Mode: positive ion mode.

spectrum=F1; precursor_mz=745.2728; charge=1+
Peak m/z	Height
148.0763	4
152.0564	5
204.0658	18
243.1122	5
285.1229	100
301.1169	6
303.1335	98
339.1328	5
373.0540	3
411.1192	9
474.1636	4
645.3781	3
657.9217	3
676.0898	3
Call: Likely formula C38H40N4O12 ([M+H]+, ion C38H41N4O12+). Class: Tetrapyrroles and derivatives. Retention 6.0 min.
Fragment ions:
  148.0763 C9H10NO+
  152.0564 C4H10NO5+
  204.0658 C11H10NO3+
  243.1122 C14H15N2O2+
  285.1229 C16H17N2O3+
  303.1335 C16H19N2O4+
  339.1328 C19H19N2O4+
  411.1192 C21H19N2O7+
Possible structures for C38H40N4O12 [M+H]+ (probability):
  COC(=O)C1C(=O)c2c([nH]c(Cc3[nH]c(C=O)c(C)c3CCOC(=O)CC(=O)O)c2C)C1c1[nH]c(C=C2NC(=O)C(C3CO3)=C2C)c(C)c1CCC(=O)O (in silico) 0.19
  other 0.81

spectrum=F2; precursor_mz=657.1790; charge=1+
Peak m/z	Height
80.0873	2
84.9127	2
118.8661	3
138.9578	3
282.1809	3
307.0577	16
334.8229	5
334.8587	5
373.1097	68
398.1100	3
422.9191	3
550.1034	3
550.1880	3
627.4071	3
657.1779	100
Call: Ion formula probably C30H34NaO15+. Retention 6.0 min.
Fragment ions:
  307.0577 C16H12NaO5+
  373.1097 C14H22NaO10+
  657.1779 C30H34NaO15+ precursor
Possible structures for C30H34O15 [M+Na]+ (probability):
  Linarin 4'''-acetate, COc1ccc(-c2cc(=O)c3c(O)cc(OC4OC(COC5OC(C)C(OC(C)=O)C(O)C5O)C(O)C(O)C4O)cc3o2)cc1 0.17
  COc1c(C)c(OC2OC(COC(C)=O)C(O)C(O)C2OC2OC(C)C(O)C(O)C2O)cc2c1C(=O)c1ccc(O)cc1C2=O 0.03
  other 0.80

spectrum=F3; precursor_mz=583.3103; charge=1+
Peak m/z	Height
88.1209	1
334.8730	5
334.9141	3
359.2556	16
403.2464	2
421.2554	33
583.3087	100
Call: The ion is C30H47O11+. This scan alone may not settle the call. Retention 6.1 min.

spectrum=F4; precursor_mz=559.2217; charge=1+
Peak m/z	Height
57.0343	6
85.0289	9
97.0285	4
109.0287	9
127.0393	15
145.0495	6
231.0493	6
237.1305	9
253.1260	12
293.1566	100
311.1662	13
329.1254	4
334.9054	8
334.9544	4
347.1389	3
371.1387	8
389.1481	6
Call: The ion is C25H36NO13+. The selected precursor is its M+1 isotope peak. Retention 6.3 min.

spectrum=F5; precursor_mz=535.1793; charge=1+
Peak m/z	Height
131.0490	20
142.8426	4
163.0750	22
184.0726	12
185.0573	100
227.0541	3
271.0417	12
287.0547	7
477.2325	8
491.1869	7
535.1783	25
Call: Ion formula probably C24H32NaO12+. Retention 6.4 min.
Fragment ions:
  131.0490 C9H7O+
  163.0750 C10H11O2+
  184.0726 C9H12O4+•
  185.0573 C10H10NaO2+
  271.0417 C9H12NaO8+
  287.0547 C15H11O6+
  491.1869 C23H32NaO10+ loss of CO2
  535.1783 C24H32NaO12+ precursor
Possible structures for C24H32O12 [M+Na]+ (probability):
  COc1cc(C=CCOC(=O)CC(C)C)ccc1OC1OC(COC(=O)CC(=O)O)C(O)C(O)C1O (in silico) 0.10
  other 0.90

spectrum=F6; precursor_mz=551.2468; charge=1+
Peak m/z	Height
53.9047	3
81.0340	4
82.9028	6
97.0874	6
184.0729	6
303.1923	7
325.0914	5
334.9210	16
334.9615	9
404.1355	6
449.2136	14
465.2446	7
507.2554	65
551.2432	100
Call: Small ions: 81.0340 C5H5O+. Candidate ion formulas, none certain: C26H40NaO11+ (score 0.21, explains 60%). Retention 6.5 min.

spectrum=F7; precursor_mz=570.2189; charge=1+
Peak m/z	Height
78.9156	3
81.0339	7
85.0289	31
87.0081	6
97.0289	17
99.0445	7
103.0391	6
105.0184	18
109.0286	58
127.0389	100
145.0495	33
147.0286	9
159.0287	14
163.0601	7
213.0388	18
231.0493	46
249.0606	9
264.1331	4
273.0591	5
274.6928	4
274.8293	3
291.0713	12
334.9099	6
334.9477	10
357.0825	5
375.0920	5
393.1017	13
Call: Ion formula probably C26H36NO13+. Retention 6.5 min.
Fragment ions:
  81.0339 C5H5O+
  85.0289 C4H5O2+
  87.0081 C3H3O3+
  97.0289 C5H5O2+
  99.0445 C5H7O2+
  103.0391 C4H7O3+
  105.0184 C3H5O4+
  109.0286 C6H5O2+
  127.0389 C6H7O3+
  145.0495 C6H9O4+
  147.0286 C5H7O5+
  159.0287 C6H7O5+
  163.0601 C6H11O5+
  213.0388 C9H9O6+
  231.0493 C9H11O7+
  249.0606 C9H13O8+
  291.0713 C11H15O9+
  357.0825 C15H17O10+
  375.0920 C15H19O11+ loss of C11H17NO2
  393.1017 C15H21O12+ loss of C11H15NO

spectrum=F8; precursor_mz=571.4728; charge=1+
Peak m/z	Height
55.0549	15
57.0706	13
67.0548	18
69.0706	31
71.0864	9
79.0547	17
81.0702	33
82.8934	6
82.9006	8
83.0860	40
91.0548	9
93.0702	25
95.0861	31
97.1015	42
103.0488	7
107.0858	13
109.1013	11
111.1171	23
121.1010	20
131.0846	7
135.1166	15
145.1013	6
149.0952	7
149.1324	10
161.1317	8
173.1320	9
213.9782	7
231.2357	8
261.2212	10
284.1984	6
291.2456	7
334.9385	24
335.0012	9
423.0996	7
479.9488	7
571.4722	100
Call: Ion formula probably C37H63O4+. Retention 6.6 min.
Fragment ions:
  55.0549 C4H7+
  57.0706 C4H9+
  67.0548 C5H7+
  69.0706 C5H9+
  71.0864 C5H11+
  79.0547 C6H7+
  81.0702 C6H9+
  83.0860 C6H11+
  91.0548 C7H7+
  93.0702 C7H9+
  95.0861 C7H11+
  97.1015 C7H13+
  107.0858 C8H11+
  109.1013 C8H13+
  111.1171 C8H15+
  121.1010 C9H13+
  135.1166 C10H15+
  145.1013 C11H13+
  149.1324 C11H17+
  161.1317 C12H17+
  173.1320 C13H17+
  261.2212 C18H29O+
  571.4722 C37H63O4+ precursor

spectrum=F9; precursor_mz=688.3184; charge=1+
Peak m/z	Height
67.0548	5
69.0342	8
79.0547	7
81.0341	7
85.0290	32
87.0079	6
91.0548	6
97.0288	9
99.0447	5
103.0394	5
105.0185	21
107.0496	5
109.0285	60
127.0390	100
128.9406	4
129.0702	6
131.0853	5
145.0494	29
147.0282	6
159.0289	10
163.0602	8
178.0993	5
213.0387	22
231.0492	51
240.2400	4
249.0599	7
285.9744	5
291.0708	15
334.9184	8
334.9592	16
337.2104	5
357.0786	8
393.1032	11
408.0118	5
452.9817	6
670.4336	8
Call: Likely formula C32H46O15 ([M+NH4]+, ion C32H50NO15+). Retention 6.6 min.
Fragment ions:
  67.0548 C5H7+
  69.0342 C4H5O+
  79.0547 C6H7+
  81.0341 C5H5O+
  85.0290 C4H5O2+
  87.0079 C3H3O3+
  91.0548 C7H7+
  97.0288 C5H5O2+
  99.0447 C5H7O2+
  103.0394 C4H7O3+
  105.0185 C3H5O4+
  107.0496 C7H7O+
  109.0285 C6H5O2+
  127.0390 C6H7O3+
  129.0702 C10H9+
  131.0853 C10H11+
  145.0494 C6H9O4+
  147.0282 C5H7O5+
  159.0289 C6H7O5+
  163.0602 C6H11O5+
  213.0387 C9H9O6+
  231.0492 C9H11O7+
  249.0599 C9H13O8+
  291.0708 C11H15O9+
  393.1032 C15H21O12+

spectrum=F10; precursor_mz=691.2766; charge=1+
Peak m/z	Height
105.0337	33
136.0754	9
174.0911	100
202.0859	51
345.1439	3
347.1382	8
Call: Ion formula probably C33H46NaO14+. The selected precursor is its M+2 isotope peak. Retention 6.6 min.

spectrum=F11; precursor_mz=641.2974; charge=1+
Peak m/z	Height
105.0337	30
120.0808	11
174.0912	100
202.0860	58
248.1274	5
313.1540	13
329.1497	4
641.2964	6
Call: Ion formula probably C36H41N4O7+. Retention 6.8 min.
Fragment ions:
  105.0337 C7H5O+
  120.0808 C8H10N+
  174.0912 C11H12NO+
  202.0860 C12H12NO2+
  248.1274 C14H18NO3+
  313.1540 C18H21N2O3+
  329.1497 C18H21N2O4+
  641.2964 C36H41N4O7+ precursor

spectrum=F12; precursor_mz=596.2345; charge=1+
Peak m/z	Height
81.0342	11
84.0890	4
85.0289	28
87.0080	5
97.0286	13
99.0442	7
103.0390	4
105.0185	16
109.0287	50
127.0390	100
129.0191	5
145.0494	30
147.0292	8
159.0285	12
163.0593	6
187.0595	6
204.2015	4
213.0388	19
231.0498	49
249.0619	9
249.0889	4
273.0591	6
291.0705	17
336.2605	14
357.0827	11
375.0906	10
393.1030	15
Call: Likely formula C28H34O13 ([M+NH4]+, ion C28H38NO13+). Retention 7.0 min.
Fragment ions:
  81.0342 C5H5O+
  85.0289 C4H5O2+
  87.0080 C3H3O3+
  97.0286 C5H5O2+
  99.0442 C5H7O2+
  105.0185 C3H5O4+
  109.0287 C6H5O2+
  127.0390 C6H7O3+
  129.0191 C5H5O4+
  145.0494 C6H9O4+
  147.0292 C5H7O5+
  159.0285 C6H7O5+
  163.0593 C6H11O5+
  187.0595 C8H11O5+
  213.0388 C9H9O6+
  231.0498 C9H11O7+
  249.0619 C9H13O8+
  291.0705 C11H15O9+
  357.0827 C15H17O10+
  375.0906 C15H19O11+
  393.1030 C15H21O12+

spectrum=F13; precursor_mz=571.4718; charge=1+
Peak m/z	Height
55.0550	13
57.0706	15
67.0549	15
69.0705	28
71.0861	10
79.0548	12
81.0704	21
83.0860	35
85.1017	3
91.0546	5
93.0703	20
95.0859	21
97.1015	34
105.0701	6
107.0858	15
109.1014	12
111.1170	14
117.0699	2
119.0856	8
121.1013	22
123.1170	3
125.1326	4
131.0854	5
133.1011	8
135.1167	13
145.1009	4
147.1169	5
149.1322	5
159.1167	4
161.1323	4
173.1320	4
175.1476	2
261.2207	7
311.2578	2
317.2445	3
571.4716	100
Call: Ion formula probably C37H63O4+. Retention 7.4 min.
Fragment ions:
  55.0550 C4H7+
  57.0706 C4H9+
  67.0549 C5H7+
  69.0705 C5H9+
  71.0861 C5H11+
  79.0548 C6H7+
  81.0704 C6H9+
  83.0860 C6H11+
  85.1017 C6H13+
  91.0546 C7H7+
  93.0703 C7H9+
  95.0859 C7H11+
  97.1015 C7H13+
  105.0701 C8H9+
  107.0858 C8H11+
  109.1014 C8H13+
  111.1170 C8H15+
  117.0699 C9H9+
  119.0856 C9H11+
  121.1013 C9H13+
  123.1170 C9H15+
  125.1326 C9H17+
  131.0854 C10H11+
  133.1011 C10H13+
  135.1167 C10H15+
  145.1009 C11H13+
  147.1169 C11H15+
  149.1322 C11H17+
  159.1167 C12H15+
  161.1323 C12H17+
  173.1320 C13H17+
  175.1476 C13H19+
  261.2207 C18H29O+
  311.2578 C19H35O3+
  571.4716 C37H63O4+ precursor

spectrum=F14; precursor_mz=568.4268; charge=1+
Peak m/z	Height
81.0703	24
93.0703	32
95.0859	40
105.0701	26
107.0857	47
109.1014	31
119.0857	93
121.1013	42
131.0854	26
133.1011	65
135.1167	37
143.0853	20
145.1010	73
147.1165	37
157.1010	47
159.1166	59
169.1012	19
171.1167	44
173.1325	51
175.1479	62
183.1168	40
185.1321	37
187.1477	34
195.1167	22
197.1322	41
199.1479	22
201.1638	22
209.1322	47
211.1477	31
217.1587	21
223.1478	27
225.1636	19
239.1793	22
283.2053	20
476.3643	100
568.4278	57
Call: Small ions: 173.1325 C13H17+, 171.1167 C13H15+, 169.1012 C13H13+, 159.1166 C12H15+, 157.1010 C12H13+, 147.1165 C11H15+, 145.1010 C11H13+, 143.0853 C11H11+, 135.1167 C10H15+, 133.1011 C10H13+, 131.0854 C10H11+, 121.1013 C9H13+, 119.0857 C9H11+, 109.1014 C8H13+, 107.0857 C8H11+, 105.0701 C8H9+, 95.0859 C7H11+, 93.0703 C7H9+, 81.0703 C6H9+. Candidate ion formulas, none certain: C38H54N3O+ (score 0.16, explains 100%). Retention 7.7 min.

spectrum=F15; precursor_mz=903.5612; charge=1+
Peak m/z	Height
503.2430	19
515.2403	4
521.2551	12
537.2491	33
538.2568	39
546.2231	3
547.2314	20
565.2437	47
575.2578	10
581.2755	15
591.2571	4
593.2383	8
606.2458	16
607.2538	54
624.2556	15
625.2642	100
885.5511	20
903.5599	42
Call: [M+H]+ of C55H74N4O7; a weak lead is C=Cc1c(C)c2cc3nc(c4c5nc(cc6[nH]c(cc1[nH]2)c(C)c6CC)C(C)=C5C(=O)OC4(O)C(=O)OC)C(CCC(=O)OCC=C(C)CCCC(C)CCCC(C)CCCC(C)C)C3C or something close to it. Class: Tetrapyrroles and derivatives. Retention 7.9 min.
Fragment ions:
  537.2491 C32H33N4O4+
  547.2314 C30H33N3O7+•
  565.2437 C33H33N4O5+
  581.2755 C34H37N4O5+
  593.2383 C34H33N4O6+
  606.2458 C35H34N4O6+•
  607.2538 C35H35N4O6+
  624.2556 C35H36N4O7+•
  625.2642 C35H37N4O7+
  885.5511 C55H73N4O6+ loss of H2O
  903.5599 C55H75N4O7+ precursor
Possible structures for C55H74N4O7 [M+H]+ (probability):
  C=Cc1c(C)c2cc3nc(c4c5nc(cc6[nH]c(cc1[nH]2)c(C)c6CC)C(C)=C5C(=O)OC4(O)C(=O)OC)C(CCC(=O)OCC=C(C)CCCC(C)CCCC(C)CCCC(C)C)C3C 0.62
  other 0.38

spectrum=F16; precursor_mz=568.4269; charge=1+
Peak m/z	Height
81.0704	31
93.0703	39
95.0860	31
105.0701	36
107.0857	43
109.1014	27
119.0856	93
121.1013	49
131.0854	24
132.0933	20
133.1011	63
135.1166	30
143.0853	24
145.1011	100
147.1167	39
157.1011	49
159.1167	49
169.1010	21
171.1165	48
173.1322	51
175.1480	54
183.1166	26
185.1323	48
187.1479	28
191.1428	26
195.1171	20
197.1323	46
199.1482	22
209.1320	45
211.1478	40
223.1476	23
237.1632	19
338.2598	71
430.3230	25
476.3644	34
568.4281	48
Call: Small ions: 173.1322 C13H17+, 171.1165 C13H15+, 169.1010 C13H13+, 159.1167 C12H15+, 157.1011 C12H13+, 147.1167 C11H15+, 145.1011 C11H13+, 143.0853 C11H11+, 135.1166 C10H15+, 133.1011 C10H13+, 131.0854 C10H11+, 121.1013 C9H13+, 119.0856 C9H11+, 109.1014 C8H13+, 107.0857 C8H11+, 105.0701 C8H9+, 95.0860 C7H11+, 93.0703 C7H9+, 81.0704 C6H9+. Candidate ion formulas, none certain: C36H59NO2P+ (score 0.10, explains 100%). Retention 8.1 min.

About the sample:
Source: Leucanthemum
Acquired on: Orbitrap Fusion
Study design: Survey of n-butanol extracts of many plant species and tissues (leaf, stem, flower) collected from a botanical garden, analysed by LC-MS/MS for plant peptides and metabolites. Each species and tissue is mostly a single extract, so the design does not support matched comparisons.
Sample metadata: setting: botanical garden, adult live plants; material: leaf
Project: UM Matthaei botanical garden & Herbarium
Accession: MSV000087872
